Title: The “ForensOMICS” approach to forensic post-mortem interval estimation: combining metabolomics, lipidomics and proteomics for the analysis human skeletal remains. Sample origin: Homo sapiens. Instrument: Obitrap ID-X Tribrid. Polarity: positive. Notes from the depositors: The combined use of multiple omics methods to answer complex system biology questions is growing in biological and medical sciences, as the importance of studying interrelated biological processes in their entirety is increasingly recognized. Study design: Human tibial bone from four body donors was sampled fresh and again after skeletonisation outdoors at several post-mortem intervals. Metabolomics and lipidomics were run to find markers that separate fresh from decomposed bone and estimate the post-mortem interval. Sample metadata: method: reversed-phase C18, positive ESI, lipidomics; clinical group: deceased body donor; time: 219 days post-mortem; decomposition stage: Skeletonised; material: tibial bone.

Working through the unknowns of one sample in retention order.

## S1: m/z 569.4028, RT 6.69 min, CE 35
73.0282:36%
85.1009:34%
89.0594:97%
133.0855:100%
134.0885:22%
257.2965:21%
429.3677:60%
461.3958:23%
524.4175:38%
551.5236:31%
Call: Low-mass fragments fit 89.0594 C4H9O2+, 85.1009 C6H13+, 73.0282 C3H5O2+. Often a marker: 89.0594 (polyethylene glycol unit); isomers are possible. The spectrum may be mixed.

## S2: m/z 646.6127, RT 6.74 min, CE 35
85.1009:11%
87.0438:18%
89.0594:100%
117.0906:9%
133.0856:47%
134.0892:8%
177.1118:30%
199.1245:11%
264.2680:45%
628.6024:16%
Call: Neutral losses: H2O to 628.6024. Low-mass fragments fit 117.0906 C6H13O2+, 89.0594 C4H9O2+, 87.0438 C4H7O2+, 85.1009 C6H13+. Often a marker: 89.0594 (polyethylene glycol unit); isomers are possible.

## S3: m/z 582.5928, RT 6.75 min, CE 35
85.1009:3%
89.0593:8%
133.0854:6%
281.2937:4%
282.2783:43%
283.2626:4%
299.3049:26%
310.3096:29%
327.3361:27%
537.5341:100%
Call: Best ion formula, uncertain: C36H76N3O2+. The spectrum may be mixed.
Peaks: 281.2937 C18H37N2+; 282.2783 C18H36NO+; 299.3049 C18H39N2O+; 310.3096 C20H40NO+; 327.3361 C20H43N2O+; 537.5341 C34H69N2O2+ (C2H7N lost)
Ranked candidates for C36H72N2O2 [M+NH4]+: 0.19 N-[2-(hexadecanoylamino)ethyl]octadecanamide, CCCCCCCCCCCCCCCCCC(=O)NCCNC(=O)CCCCCCCCCCCCCCC; 0.81 not listed

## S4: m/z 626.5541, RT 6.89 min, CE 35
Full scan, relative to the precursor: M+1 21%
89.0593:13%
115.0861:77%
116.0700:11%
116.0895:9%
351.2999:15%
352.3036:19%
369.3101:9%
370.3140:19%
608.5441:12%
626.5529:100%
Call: [M+H]+ of C37H72N2O5; a weak lead is CCCCCCCCCCCCCCCC(=O)OC(CCCCCCCCCCCCC)CC(=O)NC(CCCN)C(=O)O or something close to it. Likely class: Carboxylic acids and derivatives. What was isolated is the M+1 isotope of that ion.

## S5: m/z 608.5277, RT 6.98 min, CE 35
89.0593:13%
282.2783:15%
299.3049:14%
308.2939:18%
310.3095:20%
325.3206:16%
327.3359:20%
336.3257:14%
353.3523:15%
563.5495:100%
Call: Low-mass fragments fit 89.0593 C4H9O2+.

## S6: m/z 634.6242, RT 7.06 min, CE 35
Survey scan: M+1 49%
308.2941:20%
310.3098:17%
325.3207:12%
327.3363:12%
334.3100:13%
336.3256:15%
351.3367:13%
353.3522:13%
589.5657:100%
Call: Neutral losses: C2H7N to 589.5657. Formula candidates: C40H80N3O2+ (90% of fragment height).

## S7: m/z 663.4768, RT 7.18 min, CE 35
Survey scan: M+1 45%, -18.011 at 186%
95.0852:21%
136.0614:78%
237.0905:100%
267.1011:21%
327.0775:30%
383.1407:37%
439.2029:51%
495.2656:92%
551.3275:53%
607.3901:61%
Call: Low-mass fragments fit 136.0614 C5H6N5+, 95.0852 C7H11+. Often a marker: 136.0614 (protonated adenine); isomers are possible.

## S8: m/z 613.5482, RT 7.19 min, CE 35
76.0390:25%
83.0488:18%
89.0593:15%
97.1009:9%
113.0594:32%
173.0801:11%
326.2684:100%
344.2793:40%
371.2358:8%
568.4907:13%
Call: Neutral losses: C2H7N to 568.4907. Low-mass fragments fit 113.0594 C6H9O2+, 97.1009 C7H13+, 89.0593 C4H9O2+, 83.0488 C5H7O+, 76.0390 C2H6NO2+.

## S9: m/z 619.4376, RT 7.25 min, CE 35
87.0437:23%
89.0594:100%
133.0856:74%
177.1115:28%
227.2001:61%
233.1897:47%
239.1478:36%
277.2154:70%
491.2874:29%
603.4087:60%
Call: Low-mass fragments fit 89.0594 C4H9O2+, 87.0437 C4H7O2+. Often a marker: 89.0594 (polyethylene glycol unit); isomers are possible.

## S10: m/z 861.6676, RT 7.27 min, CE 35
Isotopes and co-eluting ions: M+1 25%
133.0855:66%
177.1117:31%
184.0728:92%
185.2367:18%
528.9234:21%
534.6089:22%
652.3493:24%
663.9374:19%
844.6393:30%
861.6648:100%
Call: Neutral losses: NH3 to 844.6393.

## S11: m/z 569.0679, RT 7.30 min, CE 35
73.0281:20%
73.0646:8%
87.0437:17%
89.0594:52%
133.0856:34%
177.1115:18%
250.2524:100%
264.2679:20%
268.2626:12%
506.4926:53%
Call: Low-mass fragments fit 89.0594 C4H9O2+, 87.0437 C4H7O2+, 73.0646 C4H9O+, 73.0281 C3H5O2+. Often a marker: 89.0594 (polyethylene glycol unit); isomers are possible. The spectrum may be mixed.

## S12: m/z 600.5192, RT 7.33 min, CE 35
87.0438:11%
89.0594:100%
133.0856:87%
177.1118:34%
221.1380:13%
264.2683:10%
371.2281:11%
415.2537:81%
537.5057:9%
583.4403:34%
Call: Low-mass fragments fit 89.0594 C4H9O2+, 87.0438 C4H7O2+. Often a marker: 89.0594 (polyethylene glycol unit); isomers are possible. The spectrum may be mixed.

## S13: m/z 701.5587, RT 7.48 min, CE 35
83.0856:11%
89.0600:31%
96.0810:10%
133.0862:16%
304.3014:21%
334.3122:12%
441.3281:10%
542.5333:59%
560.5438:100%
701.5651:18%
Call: Tentatively the lipid PE-Cer 37:2;O2 (C39H77N2O6P, [M+H]+).
Peaks: 83.0856 C6H11+; 96.0810 C6H10N+; 701.5651 C39H78N2O6P+ (precursor)

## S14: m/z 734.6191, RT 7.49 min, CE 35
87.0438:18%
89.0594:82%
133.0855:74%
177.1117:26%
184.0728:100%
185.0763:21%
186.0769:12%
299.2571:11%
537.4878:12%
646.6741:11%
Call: Low-mass fragments fit 89.0594 C4H9O2+, 87.0438 C4H7O2+. Often a marker: 89.0594 (polyethylene glycol unit); isomers are possible.

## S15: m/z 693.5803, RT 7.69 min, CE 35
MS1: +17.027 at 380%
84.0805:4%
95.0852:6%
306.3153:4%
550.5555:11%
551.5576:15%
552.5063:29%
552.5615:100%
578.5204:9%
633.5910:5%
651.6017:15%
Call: Tentatively the lipid PE-Cer 36:0;O2 (C38H79N2O6P, [M+H]+). What was isolated is the M+2 isotope of that ion.

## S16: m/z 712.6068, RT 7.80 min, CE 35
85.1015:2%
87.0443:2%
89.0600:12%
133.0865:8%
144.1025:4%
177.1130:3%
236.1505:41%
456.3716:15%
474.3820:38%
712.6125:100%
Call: Low-mass fragments fit 89.0600 C4H9O2+, 87.0443 C4H7O2+, 85.1015 C6H13+. Often a marker: 89.0600 (polyethylene glycol unit); isomers are possible. The spectrum may be mixed.

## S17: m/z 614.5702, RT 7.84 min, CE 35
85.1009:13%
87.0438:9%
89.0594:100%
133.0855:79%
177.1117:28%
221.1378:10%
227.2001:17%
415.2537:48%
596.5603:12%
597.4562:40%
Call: Best ion formula, uncertain: C37H76NO5+. The spectrum may be mixed.
Peaks: 85.1009 C6H13+; 87.0438 C4H7O2+; 227.2001 C14H27O2+; 596.5603 C37H74NO4+ (H2O lost)

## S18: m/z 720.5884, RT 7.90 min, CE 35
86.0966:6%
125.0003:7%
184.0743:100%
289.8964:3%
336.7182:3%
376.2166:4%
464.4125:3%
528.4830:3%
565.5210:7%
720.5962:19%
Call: Likely the lipid PC O-32:0 (C40H82NO7P, [M+H]+).
Peaks: 86.0966 C5H12N+; 125.0003 C2H6O4P+; 184.0743 C12H10NO+; 720.5962 C40H83NO7P+ (precursor)

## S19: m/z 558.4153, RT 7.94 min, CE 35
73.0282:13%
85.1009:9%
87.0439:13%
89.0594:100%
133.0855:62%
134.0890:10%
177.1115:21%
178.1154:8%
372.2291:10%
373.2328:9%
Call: Low-mass fragments fit 89.0594 C4H9O2+, 87.0439 C4H7O2+, 85.1009 C6H13+, 73.0282 C3H5O2+. Often a marker: 89.0594 (polyethylene glycol unit); isomers are possible. The spectrum may be mixed.

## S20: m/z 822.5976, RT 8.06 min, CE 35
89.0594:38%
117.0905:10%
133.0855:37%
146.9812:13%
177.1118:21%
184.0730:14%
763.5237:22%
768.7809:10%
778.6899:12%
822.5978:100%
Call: Best ion formula, uncertain: C45H86NNaO8P+.
Peaks: 117.0905 C6H13O2+; 146.9812 C2H5NaO4P+; 763.5237 C42H77NaO8P+ (C3H9N lost); 822.5978 C45H86NNaO8P+ (precursor)

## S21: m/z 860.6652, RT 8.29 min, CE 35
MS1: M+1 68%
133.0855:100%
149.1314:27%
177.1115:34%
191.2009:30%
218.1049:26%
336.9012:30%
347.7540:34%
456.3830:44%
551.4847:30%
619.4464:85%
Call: Low-mass fragments fit 149.1314 C11H17+.

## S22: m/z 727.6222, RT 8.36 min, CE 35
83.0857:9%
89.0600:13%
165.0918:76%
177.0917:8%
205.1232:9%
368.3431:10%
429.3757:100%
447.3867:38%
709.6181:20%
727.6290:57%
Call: Low-mass fragments fit 89.0600 C4H9O2+, 83.0857 C6H11+. The spectrum may be mixed.

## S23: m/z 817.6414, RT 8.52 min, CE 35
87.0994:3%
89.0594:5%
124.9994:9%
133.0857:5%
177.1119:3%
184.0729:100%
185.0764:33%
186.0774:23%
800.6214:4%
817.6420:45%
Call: Best ion formula, uncertain: C45H90N2O8P+. Another ion of the same compound would help confirm this.
Peaks: 124.9994 C2H6O4P+; 184.0729 C5H15NO4P+; 817.6420 C45H90N2O8P+ (precursor)

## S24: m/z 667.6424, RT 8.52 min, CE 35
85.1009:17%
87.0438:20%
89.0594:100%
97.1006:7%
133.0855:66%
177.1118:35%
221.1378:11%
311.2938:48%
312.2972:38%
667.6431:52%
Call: Best ion formula, uncertain: C42H84NO4+. The spectrum may be mixed.

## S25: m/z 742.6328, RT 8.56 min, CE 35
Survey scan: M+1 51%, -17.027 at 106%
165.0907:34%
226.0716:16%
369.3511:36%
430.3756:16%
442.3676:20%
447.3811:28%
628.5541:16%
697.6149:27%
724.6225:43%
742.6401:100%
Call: Neutral losses: H2O to 724.6225.

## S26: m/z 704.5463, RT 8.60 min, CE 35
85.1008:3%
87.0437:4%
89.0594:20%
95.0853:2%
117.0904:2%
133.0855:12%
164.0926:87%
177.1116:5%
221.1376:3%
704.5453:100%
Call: Low-mass fragments fit 164.0926 C7H10N5+, 89.0594 C4H9O2+. Often a marker: 89.0594 (polyethylene glycol unit); isomers are possible. The spectrum may be mixed.

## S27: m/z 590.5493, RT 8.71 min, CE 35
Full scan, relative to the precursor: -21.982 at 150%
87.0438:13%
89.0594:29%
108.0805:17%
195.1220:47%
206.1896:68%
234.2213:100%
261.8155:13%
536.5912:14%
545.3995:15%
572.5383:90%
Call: Neutral losses: H2O to 572.5383. Low-mass fragments fit 108.0805 C7H10N+, 89.0594 C4H9O2+, 87.0438 C4H7O2+. Often a marker: 89.0594 (polyethylene glycol unit); isomers are possible.

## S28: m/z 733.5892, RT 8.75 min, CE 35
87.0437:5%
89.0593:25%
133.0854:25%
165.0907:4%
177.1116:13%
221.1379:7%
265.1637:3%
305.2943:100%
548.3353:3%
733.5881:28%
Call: Low-mass fragments fit 89.0593 C4H9O2+. Often a marker: 89.0593 (polyethylene glycol unit); isomers are possible. The spectrum may be mixed.

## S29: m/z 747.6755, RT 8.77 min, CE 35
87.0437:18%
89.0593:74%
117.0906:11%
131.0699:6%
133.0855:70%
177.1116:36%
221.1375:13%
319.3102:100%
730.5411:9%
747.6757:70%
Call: Low-mass fragments fit 131.0699 C6H11O3+, 117.0906 C6H13O2+, 89.0593 C4H9O2+, 87.0437 C4H7O2+. Often a marker: 89.0593 (polyethylene glycol unit); isomers are possible. The spectrum may be mixed.

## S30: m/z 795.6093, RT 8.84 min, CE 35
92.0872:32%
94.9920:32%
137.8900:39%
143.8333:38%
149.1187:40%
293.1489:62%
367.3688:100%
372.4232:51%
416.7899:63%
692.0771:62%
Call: Best ion formula, uncertain: C48H84NaO7+. This scan alone may not settle the call.

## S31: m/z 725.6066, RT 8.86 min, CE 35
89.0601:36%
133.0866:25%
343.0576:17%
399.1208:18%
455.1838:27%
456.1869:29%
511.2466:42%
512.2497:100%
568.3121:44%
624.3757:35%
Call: Low-mass fragments fit 89.0601 C4H9O2+. Often a marker: 89.0601 (polyethylene glycol unit); isomers are possible. The spectrum may be mixed.

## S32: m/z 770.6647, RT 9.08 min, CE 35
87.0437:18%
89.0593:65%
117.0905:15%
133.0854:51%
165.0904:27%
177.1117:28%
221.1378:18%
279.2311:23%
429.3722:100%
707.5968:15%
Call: Low-mass fragments fit 117.0905 C6H13O2+, 89.0593 C4H9O2+, 87.0437 C4H7O2+. Often a marker: 89.0593 (polyethylene glycol unit); isomers are possible. The spectrum may be mixed.

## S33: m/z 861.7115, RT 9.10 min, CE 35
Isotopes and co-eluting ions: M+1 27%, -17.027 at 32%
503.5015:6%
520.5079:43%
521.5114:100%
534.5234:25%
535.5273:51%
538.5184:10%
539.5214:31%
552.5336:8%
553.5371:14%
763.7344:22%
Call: Best ion formula, uncertain: C49H99NO8P+. What was isolated is the M+1 isotope of that ion.

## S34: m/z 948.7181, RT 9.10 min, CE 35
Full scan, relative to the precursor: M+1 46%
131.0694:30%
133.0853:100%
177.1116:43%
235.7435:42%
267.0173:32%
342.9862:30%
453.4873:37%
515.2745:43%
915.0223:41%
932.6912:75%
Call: No confident match or formula.
